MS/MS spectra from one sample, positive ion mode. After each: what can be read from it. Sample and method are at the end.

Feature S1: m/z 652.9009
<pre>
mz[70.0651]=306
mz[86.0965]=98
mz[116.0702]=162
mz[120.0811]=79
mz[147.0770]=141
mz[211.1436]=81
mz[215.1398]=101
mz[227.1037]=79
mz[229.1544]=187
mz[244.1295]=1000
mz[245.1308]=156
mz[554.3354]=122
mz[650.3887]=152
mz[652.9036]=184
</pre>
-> By mass alone: 116.0702 C5H10NO2+, 86.0965 C5H12N+, 70.0651 C4H8N+. No formula scored well. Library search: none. Retention 7.1 min.

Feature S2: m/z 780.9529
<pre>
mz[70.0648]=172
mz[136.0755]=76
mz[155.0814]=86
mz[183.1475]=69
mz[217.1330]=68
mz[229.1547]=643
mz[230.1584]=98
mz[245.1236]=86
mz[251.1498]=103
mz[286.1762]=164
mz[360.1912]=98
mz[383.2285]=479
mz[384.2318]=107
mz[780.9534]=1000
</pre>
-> By mass alone: 155.0814 C7H11N2O2+, 136.0755 C8H10NO+, 70.0648 C4H8N+. No formula scored well. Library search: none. Retention 7.3 min.

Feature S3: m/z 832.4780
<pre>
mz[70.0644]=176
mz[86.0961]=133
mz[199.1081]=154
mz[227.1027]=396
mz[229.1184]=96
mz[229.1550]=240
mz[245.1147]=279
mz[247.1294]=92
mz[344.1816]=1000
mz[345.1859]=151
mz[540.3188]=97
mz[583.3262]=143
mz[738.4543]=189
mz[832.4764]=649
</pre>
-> By mass alone: 86.0961 C5H12N+, 70.0644 C4H8N+. No formula scored well. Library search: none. Retention 7.7 min.

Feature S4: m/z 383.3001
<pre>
mz[70.0650]=166 <C4H8N+>
mz[112.0866]=63 <C5H10N3+>
mz[115.0864]=45 <C5H11N2O+>
mz[116.0709]=228 <C5H10NO2+>
mz[130.0969]=45 <C5H12N3O+>
mz[158.0926]=166 <C6H12N3O2+>
mz[175.1192]=124 <C6H15N4O2+>
mz[383.3018]=1000 <C20H39N4O3+ precursor>
</pre>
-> A weak lead: FA 14:1 amide of arginine, C20H38N4O3, [M+H]+. Retention 9.0 min.

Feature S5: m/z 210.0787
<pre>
mz[70.0646]=183 <C4H8N+>
mz[86.0963]=114 <C5H12N+>
mz[88.0753]=67 <C4H10NO+>
mz[98.0599]=164 <C5H8NO+>
mz[100.0753]=118 <C5H10NO+>
mz[123.0107]=122 <C3H7O3S+ (loss of C4H9NO)>
mz[154.0732]=97
mz[169.0761]=148
mz[193.0765]=127
mz[210.0791]=1000 <C7H16NO4S+ precursor>
</pre>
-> [M+H]+ of C7H15NO4S; best candidate, uncertain: 3[N-Morpholino]propane sulfonic acid, O=S(=O)(O)CCCN1CCOCC1. Retention 19.3 min.
Structure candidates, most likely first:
3[N-Morpholino]propane sulfonic acid, O=S(=O)(O)CCCN1CCOCC1 as [M+H]+ (0.67)
CC(=O)[N+](C)(C)CCCS(=O)(=O)O as [M]+ (in silico) (0.06)
something else (0.27)

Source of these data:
Mass spectrometer: impact
Run details: time: 24 h; extract: solid-phase extraction; run type: medium control; medium: LB
Study: Burkholderia trimethoprim LB
Keywords: Burkholderia, Trimethoprim
